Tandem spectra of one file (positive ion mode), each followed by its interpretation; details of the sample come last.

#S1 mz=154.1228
82.0652 9 C5H8N+ loss of C4H8O
84.0445 11 C4H6NO+ loss of C5H10
94.0652 11 C6H8N+ loss of C3H8O
98.0601 7 C5H8NO+ loss of C4H8
112.0758 6 C6H10NO+ loss of C3H6
113.9638 13
131.9744 8
136.1122 39 C9H14N+ loss of H2O
137.0235 9
154.1227 100 C9H16NO+ (precursor)
Result: Likely formula C9H15NO ([M+H]+, ion C9H16NO+). (p = 0.84). RT = 241 s

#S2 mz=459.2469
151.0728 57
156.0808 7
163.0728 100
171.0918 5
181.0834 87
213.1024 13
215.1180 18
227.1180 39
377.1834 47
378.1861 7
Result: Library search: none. No confident formula. By mass alone: 171.0918 C11H11N2+, 156.0808 C11H10N+. RT = 236 s

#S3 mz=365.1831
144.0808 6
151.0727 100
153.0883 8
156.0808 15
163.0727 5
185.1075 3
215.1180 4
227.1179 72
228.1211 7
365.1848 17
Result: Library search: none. No confident formula. By mass alone: 156.0808 C11H10N+, 144.0808 C10H10N+. RT = 228 s

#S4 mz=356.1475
105.0701 12 C8H9+
137.0599 16 C8H9O2+
148.1122 20 C10H14N+
165.0888 13 C8H14NaO2+
189.1389 65
204.1024 14 C12H14NO2+
310.1417 23 C17H21NNaO3+ loss of CH2O2
328.0718 15
338.1372 26 C18H21NNaO4+ loss of H2O
356.1473 100 C18H23NNaO5+ (precursor)
Result: The ion is C18H23NNaO5+. Another ion of the same compound would help confirm this. (p = 0.92). RT = 242 s

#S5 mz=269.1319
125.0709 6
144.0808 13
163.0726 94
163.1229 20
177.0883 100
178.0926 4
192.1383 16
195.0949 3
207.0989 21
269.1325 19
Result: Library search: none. No confident formula. By mass alone: 163.1229 C10H15N2+, 125.0709 C6H9N2O+. RT = 229 s

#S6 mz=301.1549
105.0700 6 C8H9+
121.0649 19 C8H9O+
136.0997 21 C8H12N2+•
161.1074 15 C10H13N2+
163.0728 9
177.0886 4
189.1388 9 C12H17N2+
284.1648 5
284.2124 12
301.1548 100 C17H21N2O3+ (precursor)
Result: Likely formula C17H20N2O3 ([M+H]+, ion C17H21N2O3+). (p = 0.83). RT = 255 s

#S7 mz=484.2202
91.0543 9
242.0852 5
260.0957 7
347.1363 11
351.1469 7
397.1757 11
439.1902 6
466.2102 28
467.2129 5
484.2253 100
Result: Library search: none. Ranked ion formulas (unconfirmed): C22H35N3O7P+ (82% of fragment height). Mass differences fit H2O to 466.2102. By mass alone: 91.0543 C7H7+. RT = 253 s

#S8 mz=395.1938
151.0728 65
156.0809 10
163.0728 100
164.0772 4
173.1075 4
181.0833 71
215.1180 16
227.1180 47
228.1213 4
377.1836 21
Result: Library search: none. Ranked ion formulas (unconfirmed): C21H28N2NaO4+ (90% of fragment height). Mass differences fit H2O to 377.1836. By mass alone: 156.0809 C11H10N+. RT = 237 s

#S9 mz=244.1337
70.0653 2
105.0700 77 C8H9+
106.0733 4
120.0809 4 C8H10N+
144.0809 68 C10H10N+
145.0844 5
174.1278 3 C12H16N+ loss of C3H2O2
186.0914 5 C12H12NO+ loss of C3H6O
203.1181 17
244.1334 100 C15H18NO2+ (precursor)
Result: Likely formula C15H17NO2 ([M+H]+, ion C15H18NO2+). (p = 0.80). RT = 243 s

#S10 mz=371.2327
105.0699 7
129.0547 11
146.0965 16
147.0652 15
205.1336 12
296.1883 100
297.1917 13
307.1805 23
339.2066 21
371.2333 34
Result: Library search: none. Ranked ion formulas (unconfirmed): C22H31N2O3+ (82% of fragment height). The first would be C22H30N2O3 as [M+H]+. Under C22H31N2O3+: assigned ions: 339.2066 C21H27N2O2+, 307.1805 C20H23N2O+, 205.1336 C12H17N2O+, 146.0965 C10H12N+, 129.0547 C6H9O3+, 105.0699 C8H9+. Mass differences fit CH4O to 339.2066. RT = 221 s

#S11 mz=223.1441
112.0757 15 C6H10NO+
149.0598 54 C9H9O2+ loss of C3H10N2
162.0914 21 C10H12NO+ loss of C2H7NO
163.0753 12 C10H11O2+ loss of C2H8N2
163.0948 9
163.1230 100 C10H15N2+ loss of C2H4O2
182.1176 9 C10H16NO2+ loss of C2H3N
183.1016 93
205.1342 19 C12H17N2O+ loss of H2O
223.1446 60 C12H19N2O2+ (precursor)
Result: Ion formula probably C12H19N2O2+. (p = 0.76). RT = 226 s

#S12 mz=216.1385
105.0700 39 C8H9+
112.0758 5 C6H10NO+
124.0759 4 C7H10NO+ loss of C7H8
144.0809 25 C10H10N+ loss of C4H8O
155.1263 3
156.0810 10 C11H10N+ loss of C3H8O
157.0847 2
173.0986 3
188.1435 5 C13H18N+ loss of CO
216.1385 100 C14H18NO+ (precursor)
Result: Likely formula C14H17NO ([M+H]+, ion C14H18NO+). (p = 0.84). RT = 241 s

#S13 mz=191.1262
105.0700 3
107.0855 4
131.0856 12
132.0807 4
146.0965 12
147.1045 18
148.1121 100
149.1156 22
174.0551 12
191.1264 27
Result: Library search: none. No confident formula. RT = 255 s

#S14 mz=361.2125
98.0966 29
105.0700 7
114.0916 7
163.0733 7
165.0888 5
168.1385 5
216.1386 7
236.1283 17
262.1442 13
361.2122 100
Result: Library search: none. Ranked ion formulas (unconfirmed): C20H29N2O4+ (71% of fragment height). By mass alone: 168.1385 C10H18NO+, 114.0916 C6H12NO+, 105.0700 C8H9+, 98.0966 C6H12N+. RT = 257 s

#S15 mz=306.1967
112.0758 11
142.1228 4
144.0809 26 C10H10N+
163.1231 40 C10H15N2+
165.1388 4 C10H17N2+
188.1072 9
273.1964 6
287.1392 13
288.1428 4
306.1966 100 C20H24N3+ (precursor)
Result: Likely formula C20H23N3 ([M+H]+, ion C20H24N3+). (p = 0.81). RT = 251 s.
Ranked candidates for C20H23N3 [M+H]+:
  0.19 c1ccc2c3c([nH]c2c1)CCN(CCCCc1ccncc1)C3
  0.09 N#CC12CCCCC1CCC1c3[nH]c4ccccc4c3CCN12
  0.04 c1ccc2c3c([nH]c2c1)CN(CCCCc1ccncc1)CC3
  0.68 other

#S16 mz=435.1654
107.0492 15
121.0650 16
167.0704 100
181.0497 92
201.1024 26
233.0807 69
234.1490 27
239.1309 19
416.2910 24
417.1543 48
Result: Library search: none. Ranked ion formulas (unconfirmed): C23H23N4O5+ (88% of fragment height). Mass differences fit H2O to 417.1543. By mass alone: 121.0650 C8H9O+, 107.0492 C7H7O+. RT = 222 s

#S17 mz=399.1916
121.0285 6 C7H5O2+
144.0808 2 C10H10N+
186.1152 2 C12H14N2+•
187.1232 4 C12H15N2+
204.1258 10 C12H16N2O+•
205.1336 12 C12H17N2O+
216.1214 3
283.1444 2 C17H19N2O2+
339.1704 3 C20H23N2O3+ loss of C2H4O2
399.1913 100 C22H27N2O5+ (precursor)
Result: Likely formula C22H26N2O5 ([M+H]+, ion C22H27N2O5+). (p = 0.84). RT = 210 s

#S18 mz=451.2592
105.0700 7 C8H9+
204.0761 3
214.1229 28 C14H16NO+
220.1334 100 C13H18NO2+
221.1369 9
226.1228 31 C15H16NO+
227.1261 3
244.1335 5 C15H18NO2+
433.2491 16 C27H33N2O3+ loss of H2O
434.2528 3
Result: Ion formula probably C27H35N2O4+. (p = 0.88). RT = 254 s

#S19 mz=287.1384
113.0598 39 C6H9O2+
163.0728 12
168.0809 29 C12H10N+
186.0915 100 C12H12NO+
210.0915 9 C14H12NO+ loss of C2H7NO2
227.1182 15 C14H15N2O+ loss of C2H4O2
228.1020 63 C14H14NO2+ loss of C2H5NO
245.1286 34 C14H17N2O2+ loss of C2H2O
269.1282 17 C16H17N2O2+ loss of H2O
287.1385 14 C16H19N2O3+ (precursor)
Result: Ion formula probably C16H19N2O3+. A better scan would help confirm this. (p = 0.53). RT = 227 s.
Ranked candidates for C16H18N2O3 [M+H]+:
  0.10 Quinolactacin C, CCC(C)C1(O)NC(=O)c2c1n(C)c1ccccc1c2=O
  0.07 Speradine B, CN1C(=O)C2(O)c3c(cccc31)CC1C2C(=O)NC1(C)C
  0.05 Quinolactacin D1/D2, CC(C)CC1(O)NC(=O)c2c1n(C)c1ccccc1c2=O
  0.78 other

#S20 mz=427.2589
154.0862 16 C8H12NO2+
156.0808 12 C11H10N+
163.0727 17
215.1179 44 C13H15N2O+
216.1219 7
220.1332 100 C13H18NO2+
221.1366 9
283.2016 7 C15H27N2O3+
377.1831 11
427.2646 8
Result: Likely formula C25H34N2O4 ([M+H]+, ion C25H35N2O4+). (p = 0.71). RT = 215 s

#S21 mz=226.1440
105.0700 37 C8H9+
112.0758 16 C6H10NO+
138.0914 22 C8H12NO+ loss of C4H8O2
140.1071 11 C8H14NO+ loss of C4H6O2
165.0901 22
184.0961 39 C9H14NO3+ loss of C3H6
185.0995 11
207.1514 12
208.1334 100 C12H18NO2+ loss of H2O
226.1435 62 C12H20NO3+ (precursor)
Result: Likely formula C12H19NO3 ([M+H]+, ion C12H20NO3+). (p = 0.84). RT = 235 s

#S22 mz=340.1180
105.0700 100 C8H9+
106.0733 10
112.0758 12 C6H10NO+
134.0601 12 C8H8NO+
144.0809 16 C10H10N+
188.0708 11 C11H10NO2+
203.1181 13
307.1807 85
308.1840 29
340.1185 50 C19H18NO5+ (precursor)
Result: Ion formula probably C19H18NO5+. (p = 0.61). RT = 253 s

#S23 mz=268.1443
105.0699 3 C8H9+
113.0597 4
144.0809 17 C10H10N+
163.0727 12
177.0885 11
207.1008 7
226.1438 9
251.1180 80 C16H15N2O+ loss of NH3
252.1214 8
268.1446 100 C16H18N3O+ (precursor)
Result: Likely formula C16H17N3O ([M+H]+, ion C16H18N3O+). (p = 0.84). RT = 258 s

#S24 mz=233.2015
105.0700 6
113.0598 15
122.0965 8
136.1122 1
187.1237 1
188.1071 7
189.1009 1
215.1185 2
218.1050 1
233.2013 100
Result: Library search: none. No confident formula. By mass alone: 136.1122 C9H14N+, 122.0965 C8H12N+, 105.0700 C8H9+. RT = 247 s

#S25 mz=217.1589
71.0493 36 C4H7O+
90.0551 44
105.0701 33 C8H9+
107.0857 58 C8H11+
145.1014 46 C11H13+ loss of C4H8O
147.1170 54 C11H15+ loss of C4H6O
155.0724 66
164.0778 77
173.0832 60
217.1587 100 C15H21O+ (precursor)
Result: The ion is C15H21O+. (p = 1.00). RT = 256 s

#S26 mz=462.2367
146.0577 8 C7H9NNaO+
183.1493 2
209.1649 1
225.1000 12 C12H14N2NaO+
236.1282 2
238.1437 2
347.1603 19 C19H22N3NaO2+•
348.1679 70 C19H23N3NaO2+
349.1715 9
462.2366 100 C25H33N3NaO4+ (precursor)
Result: Ion formula probably C25H33N3NaO4+. (p = 0.61). RT = 235 s

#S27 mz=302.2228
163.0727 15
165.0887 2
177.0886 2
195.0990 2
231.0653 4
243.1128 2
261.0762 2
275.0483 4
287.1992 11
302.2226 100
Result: The ion is C18H28N3O+. A better scan would help confirm this. RT = 219 s

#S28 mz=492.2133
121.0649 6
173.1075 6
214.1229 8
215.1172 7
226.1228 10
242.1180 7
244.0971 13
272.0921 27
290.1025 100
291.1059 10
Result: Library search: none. No confident formula. By mass alone: 173.1075 C11H13N2+, 121.0649 C8H9O+. RT = 247 s

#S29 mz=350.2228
136.1122 35 C9H14N+
144.0809 65 C10H10N+
164.1072 7 C10H14NO+
174.1279 7 C12H16N+
185.1076 10 C12H13N2+
192.1385 44 C12H18NO+
207.1494 33 C12H19N2O+
219.1494 83 C13H19N2O+
307.2055 6
350.2230 100 C22H28N3O+ (precursor)
Result: Likely formula C22H27N3O ([M+H]+, ion C22H28N3O+). (p = 0.78). RT = 247 s

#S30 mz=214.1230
57.0695 4 C4H9+
86.0965 3
91.0543 11 C7H7+
105.0700 37 C8H9+
110.0601 6 C6H8NO+
156.0809 12 C11H10N+ loss of C3H6O
172.0969 49
173.1081 4
186.0915 3 C12H12NO+ loss of C2H4
214.1231 100 C14H16NO+ (precursor)
Result: Ion formula probably C14H16NO+. (p = 0.71). RT = 258 s

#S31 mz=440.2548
124.0758 11 C7H10NO+
126.0915 3
156.0809 3
173.1074 4 C11H13N2+
215.1180 6 C13H15N2O+
220.1333 12 C13H18NO2+
238.1438 100 C13H20NO3+
239.1471 8
240.1383 3
Result: Ion formula probably C25H34N3O4+. (p = 0.72). RT = 237 s

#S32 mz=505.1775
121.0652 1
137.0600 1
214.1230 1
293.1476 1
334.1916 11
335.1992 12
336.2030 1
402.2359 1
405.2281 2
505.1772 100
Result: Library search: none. No confident formula. By mass alone: 137.0600 C8H9O2+, 121.0652 C8H9O+. RT = 242 s

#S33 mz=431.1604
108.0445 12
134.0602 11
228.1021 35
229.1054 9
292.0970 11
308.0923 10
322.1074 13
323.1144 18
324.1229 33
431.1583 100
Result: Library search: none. No confident formula. By mass alone: 108.0445 C6H6NO+. RT = 239 s

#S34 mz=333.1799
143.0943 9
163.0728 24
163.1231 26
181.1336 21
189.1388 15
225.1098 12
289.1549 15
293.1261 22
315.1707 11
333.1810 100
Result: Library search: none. No confident formula. Mass differences fit H2O to 315.1707. By mass alone: 163.1231 C10H15N2+. RT = 210 s

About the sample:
Organism: Alternaria
MS platform: Q Exactive
Preparation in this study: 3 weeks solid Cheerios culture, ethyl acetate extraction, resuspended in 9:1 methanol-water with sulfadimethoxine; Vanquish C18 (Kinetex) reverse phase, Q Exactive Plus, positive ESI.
Time: 3 weeks
Material: fungal culture extract
Method: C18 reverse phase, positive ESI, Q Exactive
Extract: ethyl acetate
Title: Chemical and Genetic Fungal Diversity
Repository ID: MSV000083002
